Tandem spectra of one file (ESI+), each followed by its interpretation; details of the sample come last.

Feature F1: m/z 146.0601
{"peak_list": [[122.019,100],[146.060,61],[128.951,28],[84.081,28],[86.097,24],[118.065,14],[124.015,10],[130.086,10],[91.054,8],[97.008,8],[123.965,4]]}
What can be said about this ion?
Ion formula C9H8NO+; adduct and structure open. A better scan would help confirm this. Much of the strong signal is not assigned to this ion. Retention time: 2.1 min.

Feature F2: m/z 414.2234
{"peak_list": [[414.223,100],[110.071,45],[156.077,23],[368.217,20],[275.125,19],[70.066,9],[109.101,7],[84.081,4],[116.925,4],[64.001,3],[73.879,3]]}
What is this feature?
C19H32N3O7+; most likely C19H31N3O7 as [M+H]+. No structure assigned. Class: Carboxylic acids and derivatives. A better scan would help confirm this. Confidence 0.78. Retention time: 2.1 min.
Annotated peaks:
m/z 414.223 C19H32N3O7+ (precursor)
m/z 368.217 C18H30N3O5+ (CH2O2 lost)
m/z 275.125 C11H19N2O6+
m/z 156.077 C6H10N3O2+
m/z 110.071 C5H8N3+
m/z 109.101 C8H13+
m/z 84.081 C5H10N+
m/z 70.066 C4H8N+

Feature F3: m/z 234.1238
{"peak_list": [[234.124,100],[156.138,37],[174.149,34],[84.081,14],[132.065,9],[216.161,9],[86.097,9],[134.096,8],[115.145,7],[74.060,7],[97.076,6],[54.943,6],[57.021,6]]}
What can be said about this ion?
Ion formula C12H16N3O2+; adduct and structure open. A better scan would help confirm this. Retention time: 2.1 min.

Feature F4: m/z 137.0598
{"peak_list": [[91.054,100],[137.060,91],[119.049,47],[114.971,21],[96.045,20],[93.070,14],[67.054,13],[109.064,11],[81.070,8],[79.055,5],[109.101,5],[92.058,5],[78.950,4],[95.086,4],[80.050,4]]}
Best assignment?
Tentatively Phenylacetic acid, O=C(O)Cc1ccccc1 (C8H8O2, [M+H]+). Confidence 0.60. Retention time: 2.1 min.
Annotated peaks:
m/z 137.060 C8H9O2+ (precursor)
m/z 119.049 C8H7O+ (H2O lost)
m/z 109.064 C7H9O+ (CO lost)
m/z 93.070 C7H9+ (CO2 lost)
m/z 91.054 C7H7+ (CH2O2 lost)
m/z 81.070 C6H9+ (C2O2 lost)
m/z 79.055 C6H7+ (C2H2O2 lost)
m/z 67.054 C5H7+ (C3H2O2 lost)
Possible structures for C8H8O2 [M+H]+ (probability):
Phenylacetic acid, O=C(O)Cc1ccccc1, p=0.60
2'-Hydroxyacetophenone, CC(=O)c1ccccc1O, p=0.03
other, p=0.37

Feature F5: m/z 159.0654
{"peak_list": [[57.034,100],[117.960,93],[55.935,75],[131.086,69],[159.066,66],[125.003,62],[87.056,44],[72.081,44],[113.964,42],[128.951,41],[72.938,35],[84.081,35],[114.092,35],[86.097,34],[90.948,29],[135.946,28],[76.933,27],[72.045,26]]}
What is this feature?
Low-mass fragments fit 87.056 C3H7N2O+, 57.034 C3H5O+. Retention time: 2.1 min.

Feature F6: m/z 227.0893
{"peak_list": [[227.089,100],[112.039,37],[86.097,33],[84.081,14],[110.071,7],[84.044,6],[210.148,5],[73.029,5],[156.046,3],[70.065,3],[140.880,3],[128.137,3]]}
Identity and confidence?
Low-mass fragments fit 110.071 C5H8N3+, 84.081 C5H10N+, 84.044 C4H6NO+, 73.029 C3H5O2+, 70.065 C4H8N+. Retention time: 2.1 min.

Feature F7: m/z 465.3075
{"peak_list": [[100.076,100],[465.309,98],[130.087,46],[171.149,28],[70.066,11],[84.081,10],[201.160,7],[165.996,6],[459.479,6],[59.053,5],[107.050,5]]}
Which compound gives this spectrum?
C24H41N4O5+; most likely C24H40N4O5 as [M+H]+. No structure assigned. A better scan would help confirm this. Confidence 0.70. Retention time: 2.1 min.
Annotated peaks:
m/z 465.309 C24H41N4O5+ (precursor)
m/z 201.160 C10H21N2O2+
m/z 171.149 C9H19N2O+
m/z 130.087 C6H12NO2+
m/z 107.050 C7H7O+
m/z 100.076 C5H10NO+
m/z 84.081 C5H10N+
m/z 70.066 C4H8N+

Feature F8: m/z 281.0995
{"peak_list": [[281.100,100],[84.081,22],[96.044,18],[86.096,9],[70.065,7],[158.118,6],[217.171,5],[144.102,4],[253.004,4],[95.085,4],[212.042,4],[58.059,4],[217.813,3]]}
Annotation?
Best ion formula, uncertain: C10H13N6O4+. A better scan would help confirm this. Confidence 0.60. Retention time: 2.1 min.
Annotated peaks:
m/z 281.100 C10H13N6O4+ (precursor)
m/z 212.042 C6H6N5O4+ (C4H7N lost)
m/z 96.044 C5H6NO+
m/z 84.081 C5H10N+
m/z 70.065 C4H8N+
Possible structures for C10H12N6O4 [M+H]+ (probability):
3-hydroxy-2-(7H-purin-6-ylcarbamoylamino)butanoic acid, CC(O)C(NC(=O)Nc1ncnc2nc[nH]c12)C(=O)O, p=0.35
other, p=0.65

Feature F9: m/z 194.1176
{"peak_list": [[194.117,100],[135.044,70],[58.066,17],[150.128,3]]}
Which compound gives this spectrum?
[M]+ of C11H16NO2; a weak lead is (4-carboxyphenyl)methyl-trimethylazanium, C[N+](C)(C)Cc1ccc(C(=O)O)cc1 or something close to it. Confidence 0.52. Retention time: 2.1 min.
Annotated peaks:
m/z 194.117 C11H16NO2+ (precursor)
m/z 150.128 C10H16N+ (CO2 lost)
m/z 135.044 C8H7O2+ (C3H9N lost)
m/z 58.066 C3H8N+
Possible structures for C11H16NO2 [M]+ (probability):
(4-carboxyphenyl)methyl-trimethylazanium, C[N+](C)(C)Cc1ccc(C(=O)O)cc1, p=0.50
(3-carboxyphenyl)methyl-trimethylazanium, C[N+](C)(C)Cc1cccc(C(=O)O)c1, p=0.06
other, p=0.44

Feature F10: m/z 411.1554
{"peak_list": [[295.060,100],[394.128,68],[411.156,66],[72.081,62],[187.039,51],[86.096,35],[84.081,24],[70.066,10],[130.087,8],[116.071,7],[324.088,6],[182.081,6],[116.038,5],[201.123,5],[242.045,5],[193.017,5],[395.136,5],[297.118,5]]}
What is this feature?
Formula candidates: C22H23N2O6+ 0.76; C20H25ClN4NaO2+ 0.13. Assuming C22H23N2O6+: fragment formulas: 394.128 C22H20NO6+, 324.088 C18H14NO5+, 295.060 C17H11O5+, 242.045 C13H8NO4+, 187.039 C11H7O3+, 182.081 C9H12NO3+, 130.087 C6H12NO2+, 116.071 C5H10NO2+, 86.096 C5H12N+, 84.081 C5H10N+, 72.081 C4H10N+, 70.066 C4H8N+. Retention time: 2.2 min.

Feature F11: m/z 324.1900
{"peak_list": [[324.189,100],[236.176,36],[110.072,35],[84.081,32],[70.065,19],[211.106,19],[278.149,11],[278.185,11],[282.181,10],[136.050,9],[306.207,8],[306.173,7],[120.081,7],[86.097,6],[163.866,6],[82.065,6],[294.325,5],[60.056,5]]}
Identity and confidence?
C14H27N3NaO4+; most likely C14H27N3O4 as [M+Na]+. No structure assigned. A better scan would help confirm this. Confidence 0.87. Retention time: 2.2 min.
Annotated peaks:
m/z 324.189 C14H27N3NaO4+ (precursor)
m/z 282.181 C14H24N3O3+ (H3NaO lost)
m/z 278.185 C13H25N3NaO2+ (CH2O2 lost)
m/z 236.176 C13H22N3O+ (CH5NaO3 lost)
m/z 211.106 C8H16N2NaO3+
m/z 136.050 C6H6N3O+
m/z 120.081 C8H10N+
m/z 110.072 C5H8N3+
m/z 86.097 C5H12N+
m/z 84.081 C5H10N+
m/z 82.065 C5H8N+
m/z 70.065 C4H8N+

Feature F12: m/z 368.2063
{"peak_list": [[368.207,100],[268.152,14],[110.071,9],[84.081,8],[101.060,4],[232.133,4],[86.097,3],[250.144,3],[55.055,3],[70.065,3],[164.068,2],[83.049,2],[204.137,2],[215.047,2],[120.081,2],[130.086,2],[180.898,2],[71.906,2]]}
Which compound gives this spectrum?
Best ion formula, uncertain: C19H30NO6+. This ion alone may not settle the call. Confidence 0.52. Retention time: 2.2 min.
Annotated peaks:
m/z 368.207 C19H30NO6+ (precursor)
m/z 250.144 C14H20NO3+
m/z 232.133 C14H18NO2+
m/z 130.086 C6H12NO2+
m/z 120.081 C8H10N+
m/z 101.060 C5H9O2+
m/z 86.097 C5H12N+
m/z 84.081 C5H10N+
m/z 83.049 C5H7O+
m/z 70.065 C4H8N+
m/z 55.055 C4H7+

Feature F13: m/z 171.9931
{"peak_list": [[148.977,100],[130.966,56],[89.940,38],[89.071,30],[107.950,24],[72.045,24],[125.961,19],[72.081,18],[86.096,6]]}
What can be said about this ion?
Likely inorganic or metal-containing ion. Confidence 0.80. Retention time: 2.2 min.

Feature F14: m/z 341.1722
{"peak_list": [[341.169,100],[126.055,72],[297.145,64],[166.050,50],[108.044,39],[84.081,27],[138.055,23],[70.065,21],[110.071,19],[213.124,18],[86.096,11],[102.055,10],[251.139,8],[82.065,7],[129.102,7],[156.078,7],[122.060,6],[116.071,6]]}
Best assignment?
Best ion formula, uncertain: C16H25N2O6+. A better scan would help confirm this. Confidence 0.58. Retention time: 2.2 min.
Annotated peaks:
m/z 341.169 C16H25N2O6+ (precursor)
m/z 297.145 C14H21N2O5+ (C2H4O lost)
m/z 251.139 C13H19N2O3+ (C3H6O3 lost)
m/z 213.124 C10H17N2O3+
m/z 166.050 C8H8NO3+
m/z 138.055 C7H8NO2+
m/z 129.102 C6H13N2O+
m/z 126.055 C6H8NO2+
m/z 122.060 C7H8NO+
m/z 116.071 C5H10NO2+
m/z 108.044 C6H6NO+
m/z 102.055 C4H8NO2+
m/z 86.096 C5H12N+
m/z 84.081 C5H10N+
m/z 82.065 C5H8N+
m/z 70.065 C4H8N+
Possible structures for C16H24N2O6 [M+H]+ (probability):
Miridesap, O=C(O)C1CCCN1C(=O)CCCCC(=O)N1CCCC1C(=O)O, p=0.31
other, p=0.69

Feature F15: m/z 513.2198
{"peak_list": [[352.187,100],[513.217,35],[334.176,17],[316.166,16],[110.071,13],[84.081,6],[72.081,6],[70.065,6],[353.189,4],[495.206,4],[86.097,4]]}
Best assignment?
Low-mass fragments fit 110.071 C5H8N3+, 84.081 C5H10N+, 72.081 C4H10N+, 70.065 C4H8N+. Retention time: 2.2 min.

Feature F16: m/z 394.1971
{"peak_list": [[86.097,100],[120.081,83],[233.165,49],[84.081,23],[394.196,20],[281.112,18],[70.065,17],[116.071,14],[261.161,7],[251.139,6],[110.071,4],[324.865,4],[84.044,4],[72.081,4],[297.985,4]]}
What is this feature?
[M+H]+ of C19H27N3O6; a weak lead is Ile-Phe-Asp, CCC(C)C(N)C(=O)NC(Cc1ccccc1)C(=O)NC(CC(=O)O)C(=O)O or something close to it. Class: Carboxylic acids and derivatives. Confidence 0.51. Retention time: 2.2 min.
Annotated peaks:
m/z 394.196 C19H28N3O6+ (precursor)
m/z 281.112 C13H17N2O5+
m/z 261.161 C15H21N2O2+
m/z 251.139 C13H19N2O3+
m/z 233.165 C14H21N2O+
m/z 120.081 C8H10N+
m/z 116.071 C5H10NO2+
m/z 110.071 C5H8N3+
m/z 86.097 C5H12N+
m/z 84.081 C5H10N+
m/z 84.044 C4H6NO+
m/z 72.081 C4H10N+
m/z 70.065 C4H8N+
Possible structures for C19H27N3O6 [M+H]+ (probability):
Ile-Phe-Asp, CCC(C)C(N)C(=O)NC(Cc1ccccc1)C(=O)NC(CC(=O)O)C(=O)O, p=0.51
Leu-Phe-Asp, CC(C)CC(N)C(=O)NC(Cc1ccccc1)C(=O)NC(CC(=O)O)C(=O)O, p=0.09
other, p=0.40

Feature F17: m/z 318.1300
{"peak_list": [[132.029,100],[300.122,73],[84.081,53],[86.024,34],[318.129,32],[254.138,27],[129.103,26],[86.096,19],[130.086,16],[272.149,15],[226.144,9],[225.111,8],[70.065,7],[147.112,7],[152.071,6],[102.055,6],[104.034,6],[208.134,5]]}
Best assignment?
Low-mass fragments fit 152.071 C8H10NO2+, 147.112 C6H15N2O2+, 130.086 C6H12NO2+, 129.103 C6H13N2O+, 104.034 C3H6NO3+, 102.055 C4H8NO2+, 86.096 C5H12N+, 86.024 C3H4NO2+, 84.081 C5H10N+, 70.065 C4H8N+. Retention time: 2.2 min.

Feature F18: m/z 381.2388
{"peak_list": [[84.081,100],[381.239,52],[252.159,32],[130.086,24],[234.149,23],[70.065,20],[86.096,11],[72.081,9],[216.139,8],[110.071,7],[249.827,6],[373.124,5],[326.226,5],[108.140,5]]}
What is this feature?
Formula candidates: C20H33N2O5+ 0.35. Low-mass fragments fit 130.086 C6H12NO2+, 110.071 C5H8N3+, 86.096 C5H12N+, 84.081 C5H10N+, 72.081 C4H10N+, 70.065 C4H8N+. Retention time: 2.2 min.

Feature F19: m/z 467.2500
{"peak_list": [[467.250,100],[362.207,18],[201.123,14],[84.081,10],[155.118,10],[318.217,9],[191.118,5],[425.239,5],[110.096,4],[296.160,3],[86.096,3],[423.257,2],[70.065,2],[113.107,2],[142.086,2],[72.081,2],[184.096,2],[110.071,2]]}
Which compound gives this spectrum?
Best ion formula, uncertain: C22H35N4O7+. A better scan would help confirm this. Confidence 0.74. Retention time: 2.2 min.
Annotated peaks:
m/z 467.250 C22H35N4O7+ (precursor)
m/z 425.239 C20H33N4O6+ (C2H2O lost)
m/z 362.207 C19H28N3O4+
m/z 318.217 C18H28N3O2+
m/z 296.160 C14H22N3O4+
m/z 201.123 C9H17N2O3+
m/z 191.118 C11H15N2O+
m/z 184.096 C9H14NO3+
m/z 155.118 C8H15N2O+
m/z 142.086 C7H12NO2+
m/z 113.107 C6H13N2+
m/z 110.096 C7H12N+
m/z 110.071 C5H8N3+
m/z 86.096 C5H12N+
m/z 84.081 C5H10N+
m/z 72.081 C4H10N+
m/z 70.065 C4H8N+

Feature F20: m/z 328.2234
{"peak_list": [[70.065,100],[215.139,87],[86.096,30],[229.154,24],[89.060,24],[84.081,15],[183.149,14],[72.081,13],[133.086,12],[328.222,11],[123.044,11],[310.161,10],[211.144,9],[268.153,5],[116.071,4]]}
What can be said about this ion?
[M+H]+ of C16H29N3O4; a weak lead is CCC(C)C(NC(=O)C1CCCN1C(=O)C(N)C(C)C)C(=O)O or something close to it. Confidence 0.52. Retention time: 2.2 min.
Annotated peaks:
m/z 328.222 C16H30N3O4+ (precursor)
m/z 268.153 C14H22NO4+ (C2H8N2 lost)
m/z 229.154 C11H21N2O3+ (C5H9NO lost)
m/z 215.139 C10H19N2O3+
m/z 211.144 C11H19N2O2+
m/z 183.149 C10H19N2O+
m/z 123.044 C7H7O2+
m/z 116.071 C5H10NO2+
m/z 86.096 C5H12N+
m/z 84.081 C5H10N+
m/z 72.081 C4H10N+
m/z 70.065 C4H8N+
Possible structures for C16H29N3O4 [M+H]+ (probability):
Ile-Pro-Val, CCC(C)C(N)C(=O)N1CCCC1C(=O)NC(C(=O)O)C(C)C, p=0.28
Leu-Pro-Val, CC(C)CC(N)C(=O)N1CCCC1C(=O)NC(C(=O)O)C(C)C, p=0.10
CCC(C)C(NC(=O)C1CCCN1C(=O)C(N)C(C)C)C(=O)O, p=0.03
other, p=0.59

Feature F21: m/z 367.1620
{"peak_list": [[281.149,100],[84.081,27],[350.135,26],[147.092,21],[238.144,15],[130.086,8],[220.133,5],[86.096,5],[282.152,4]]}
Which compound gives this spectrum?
Best ion formula, uncertain: C16H23N4O6+. A better scan would help confirm this. Confidence 0.76. Retention time: 2.2 min.
Annotated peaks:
m/z 350.135 C16H20N3O6+ (NH3 lost)
m/z 281.149 C14H21N2O4+ (C2H2N2O2 lost)
m/z 238.144 C13H20NO3+
m/z 220.133 C13H18NO2+
m/z 147.092 C9H11N2+
m/z 130.086 C6H12NO2+
m/z 86.096 C5H12N+
m/z 84.081 C5H10N+

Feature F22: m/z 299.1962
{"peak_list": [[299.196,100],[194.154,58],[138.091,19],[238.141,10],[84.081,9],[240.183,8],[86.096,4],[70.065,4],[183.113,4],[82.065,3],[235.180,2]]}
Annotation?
Best ion formula, uncertain: C15H27N2O4+. Confidence 0.89. Retention time: 2.2 min.
Annotated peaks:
m/z 299.196 C15H27N2O4+ (precursor)
m/z 235.180 C14H23N2O+ (CH2O2 + H2O lost)
m/z 194.154 C12H20NO+
m/z 183.113 C9H15N2O2+
m/z 138.091 C8H12NO+
m/z 86.096 C5H12N+
m/z 84.081 C5H10N+
m/z 82.065 C5H8N+
m/z 70.065 C4H8N+

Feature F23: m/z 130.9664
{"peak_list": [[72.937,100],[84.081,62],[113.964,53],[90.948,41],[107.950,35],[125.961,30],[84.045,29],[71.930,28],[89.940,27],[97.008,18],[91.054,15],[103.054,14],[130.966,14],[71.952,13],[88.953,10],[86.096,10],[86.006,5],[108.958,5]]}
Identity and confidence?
Likely inorganic or metal-containing ion. Confidence 0.80. Retention time: 2.3 min.

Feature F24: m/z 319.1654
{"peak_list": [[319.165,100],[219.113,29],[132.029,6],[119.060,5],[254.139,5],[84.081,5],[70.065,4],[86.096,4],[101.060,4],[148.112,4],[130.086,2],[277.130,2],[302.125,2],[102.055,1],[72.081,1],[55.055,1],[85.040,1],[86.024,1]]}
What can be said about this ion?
Best ion formula, uncertain: C17H23N2O4+. A better scan would help confirm this. Confidence 0.70. Retention time: 2.3 min.
Annotated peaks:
m/z 319.165 C17H23N2O4+ (precursor)
m/z 254.139 C13H20NO4+ (C4H3N lost)
m/z 219.113 C12H15N2O2+
m/z 148.112 C10H14N+
m/z 132.029 C4H6NO4+
m/z 130.086 C6H12NO2+
m/z 119.060 C7H7N2+
m/z 102.055 C4H8NO2+
m/z 101.060 C5H9O2+
m/z 86.096 C5H12N+
m/z 86.024 C3H4NO2+
m/z 85.040 C3H5N2O+
m/z 84.081 C5H10N+
m/z 72.081 C4H10N+
m/z 70.065 C4H8N+
m/z 55.055 C4H7+

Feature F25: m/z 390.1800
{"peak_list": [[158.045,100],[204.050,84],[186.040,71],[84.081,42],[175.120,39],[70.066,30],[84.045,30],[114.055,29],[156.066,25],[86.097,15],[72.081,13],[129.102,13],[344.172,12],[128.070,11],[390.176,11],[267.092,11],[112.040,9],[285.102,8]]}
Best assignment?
Low-mass fragments fit 156.066 C7H10NO3+, 129.102 C6H13N2O+, 128.070 C6H10NO2+, 114.055 C5H8NO2+, 112.040 C5H6NO2+, 86.097 C5H12N+, 84.081 C5H10N+, 84.045 C4H6NO+, 72.081 C4H10N+, 70.066 C4H8N+. Retention time: 2.3 min.

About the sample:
Organism: Mus musculus
Acquired on: Q Exactive
Run details: extract: methanol-water (1:1); latitude and longitude as deposited: 42.06 N, 87.67 W; strain: C57BL/6N; treatment: BBS (control); method: C18 reverse phase, positive mode, Q Exactive; material: stool; time: necropsy; sleep: ad libitum
Study: ONR Primary - Stool
